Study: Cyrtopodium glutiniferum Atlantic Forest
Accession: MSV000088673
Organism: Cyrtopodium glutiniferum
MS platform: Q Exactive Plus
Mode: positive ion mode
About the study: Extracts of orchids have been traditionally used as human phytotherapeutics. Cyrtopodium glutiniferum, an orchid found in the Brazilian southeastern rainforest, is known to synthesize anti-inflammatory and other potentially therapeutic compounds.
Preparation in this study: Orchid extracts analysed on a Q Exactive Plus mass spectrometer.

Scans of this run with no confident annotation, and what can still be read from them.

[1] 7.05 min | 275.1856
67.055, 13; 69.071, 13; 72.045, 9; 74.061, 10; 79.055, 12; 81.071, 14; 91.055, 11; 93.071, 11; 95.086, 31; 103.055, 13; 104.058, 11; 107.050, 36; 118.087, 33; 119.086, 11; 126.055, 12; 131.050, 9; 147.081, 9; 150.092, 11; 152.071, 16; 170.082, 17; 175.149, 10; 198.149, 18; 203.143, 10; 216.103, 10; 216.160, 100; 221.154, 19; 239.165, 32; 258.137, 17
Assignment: Ion C14H27O5+, likely [M+H]+ of C14H26O5; structure open.

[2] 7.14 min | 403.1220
69.034, 12 C4H5O+; 81.034, 2 C5H5O+; 85.029, 21 C4H5O2+; 91.055, 46 C7H7+; 97.029, 32 C5H5O2+; 99.045, 3 C5H7O2+; 107.050, 2 C7H7O+; 113.060, 2 C6H9O2+; 117.071, 12 C9H9+; 127.040, 19 C6H7O3+; 145.050, 9 C6H9O4+; 145.065, 32 C10H9O+; 155.069, 3 C6H12NaO3+; 161.060, 9 C10H9O2+; 163.061, 2 C6H11O5+; 171.045, 3 C11H7O2+; 179.071, 49 C10H11O3+; 189.055, 17 C11H9O3+; 207.066, 7 C11H11O4+; 225.076, 13 C11H13O5+; 245.064, 2; 289.054, 2 C9H14NaO9+; 317.121, 7 C12H22NaO8+ loss of C3H2O3; 323.113, 2 C14H20NaO7+ loss of CH4O4; 359.132, 23 C14H24NaO9+ loss of CO2; 360.136, 4; 369.119, 38; 403.122, 100 precursor
Assignment: Ion C15H24NaO11+, likely [M+Na]+ of C15H24O11; structure open.

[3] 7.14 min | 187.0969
67.055, 5 C5H7+; 69.034, 55 C4H5O+; 71.050, 8 C4H7O+; 79.055, 6 C6H7+; 80.050, 6; 81.034, 99 C5H5O+; 81.071, 10 C6H9+; 82.038, 6; 83.013, 11 C4H3O2+; 85.029, 100 C4H5O2+; 86.032, 6; 88.022, 17; 95.086, 18 C7H11+ loss of C2H4O4; 97.029, 14 C5H5O2+ loss of C4H10O2; 99.045, 19 C5H7O2+ loss of C4H8O2; 105.071, 5 C8H9+ loss of CH6O4; 109.029, 25 C6H5O2+ loss of C3H10O2; 118.066, 7; 123.081, 32 C8H11O+ loss of CH2O2 + H2O; 127.040, 49 C6H7O3+ loss of C3H8O; 128.043, 5; 128.071, 8; 142.087, 5; 146.061, 16; 151.076, 8 C9H11O2+ loss of 2 H2O; 160.076, 7; 170.082, 14; 170.154, 9
Assignment: Ion C9H15O4+, likely [M+H]+ of C9H14O4; structure open.

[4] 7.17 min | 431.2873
70.066, 32 C4H8N+; 72.082, 62 C4H10N+; 84.081, 19 C5H10N+; 85.029, 7 C4H5O2+; 86.097, 100 C5H12N+; 87.100, 7; 89.060, 28 C4H9O2+; 102.056, 13 C4H8NO2+; 107.050, 98 C7H7O+; 120.081, 28 C8H10N+; 123.045, 6 C7H7O2+; 127.039, 5 C6H7O3+; 132.102, 6 C6H14NO2+; 133.086, 17 C6H13O3+; 137.060, 30 C8H9O2+; 171.113, 6 C8H15N2O2+; 185.165, 7 C10H21N2O+; 213.124, 20 C10H17N2O3+; 213.160, 16 C11H21N2O2+; 219.135, 20 C9H19N2O4+; 243.135, 21 C11H19N2O4+; 261.145, 7 C11H21N2O5+; 270.171, 6 C14H24NO4+; 295.130, 8; 300.156, 13; 326.208, 12 C16H28N3O4+; 326.245, 7 C17H32N3O3+; 415.256, 24
Assignment: Ion C20H39N4O6+, likely [M+H]+ of C20H38N4O6; structure open. Likely class: Polypeptides. A better scan would help confirm this.

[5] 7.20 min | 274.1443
67.055, 4 C5H7+; 81.071, 6 C6H9+; 91.055, 4; 93.070, 4 C7H9+; 95.086, 7 C7H11+; 107.050, 7 C7H7O+; 119.086, 4; 121.065, 31 C8H9O+; 130.065, 4 C9H8N+; 133.065, 6 C9H9O+; 137.060, 100 C8H9O2+; 138.064, 8; 138.092, 14 C8H12NO+; 146.060, 5 C9H8NO+; 155.061, 6; 156.081, 4 C11H10N+; 184.076, 6 C12H10NO+ loss of C4H10O2; 188.071, 9 C11H10NO2+ loss of C5H10O; 189.049, 12; 202.087, 12 C12H12NO2+ loss of C4H8O; 210.149, 31; 211.153, 5; 228.160, 35; 229.163, 6; 230.052, 7; 239.071, 4; 239.165, 7; 257.079, 7
Assignment: Ion C16H20NO3+, likely [M+H]+ of C16H19NO3; structure open.

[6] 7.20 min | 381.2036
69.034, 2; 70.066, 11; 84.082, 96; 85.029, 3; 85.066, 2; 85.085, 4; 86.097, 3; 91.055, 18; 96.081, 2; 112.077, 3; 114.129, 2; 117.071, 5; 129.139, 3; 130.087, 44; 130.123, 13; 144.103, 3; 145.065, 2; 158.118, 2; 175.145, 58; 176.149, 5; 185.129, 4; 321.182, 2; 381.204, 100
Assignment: Formula candidates: C19H29N2O6+, score 0.69. Top candidate: [M+H]+ of C19H28N2O6. Assuming C19H29N2O6+: assigned ions: 185.129 C9H17N2O2+, 175.145 C8H19N2O2+, 130.123 C7H16NO+, 130.087 C6H12NO2+, 117.071 C9H9+, 91.055 C7H7+, 84.082 C5H10N+, 70.066 C4H8N+. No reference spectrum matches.

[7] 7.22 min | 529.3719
56.050, 15 C3H6N+; 70.066, 45 C4H8N+; 74.025, 34 C2H4NO2+; 75.027, 13; 84.045, 16 C4H6NO+; 86.097, 7 C5H12N+; 95.061, 4 C5H7N2+; 102.056, 13 C4H8NO2+; 110.072, 100 C5H8N3+; 127.087, 4; 129.103, 4 C6H13N2O+; 130.050, 5 C5H8NO3+; 149.027, 10; 155.082, 8 C7H11N2O2+; 166.054, 65 C11H6N2+•; 195.077, 4 C9H11N2O3+; 213.088, 25 C9H13N2O4+; 277.086, 8; 284.125, 5 C12H18N3O5+; 322.116, 5; 339.143, 4; 349.127, 17; 350.110, 8; 367.137, 27; 431.162, 9; 449.171, 54; 498.170, 15; 529.372, 4 precursor
Assignment: Ion C25H49N6O6+, likely [M+H]+ of C25H48N6O6; structure open. Likely class: Carboxylic acids and derivatives. A better scan would help confirm this.

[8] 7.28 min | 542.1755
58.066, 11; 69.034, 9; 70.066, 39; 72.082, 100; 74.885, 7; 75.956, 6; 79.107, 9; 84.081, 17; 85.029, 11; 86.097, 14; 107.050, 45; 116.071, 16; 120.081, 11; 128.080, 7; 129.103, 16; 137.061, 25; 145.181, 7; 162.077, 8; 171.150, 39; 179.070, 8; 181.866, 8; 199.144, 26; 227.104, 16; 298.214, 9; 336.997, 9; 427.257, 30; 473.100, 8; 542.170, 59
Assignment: Low-mass fragments fit 171.150 C9H19N2O+, 162.077 C6H12NO4+, 137.061 C8H9O2+, 129.103 C6H13N2O+, 120.081 C8H10N+, 116.071 C5H10NO2+, 107.050 C7H7O+, 86.097 C5H12N+, 85.029 C4H5O2+, 84.081 C5H10N+, 72.082 C4H10N+, 70.066 C4H8N+, 69.034 C4H5O+, 58.066 C3H8N+. Possible markers: 84.081 (lysine or pipecolate immonium), 70.066 (proline immonium). No formula scored well. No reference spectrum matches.
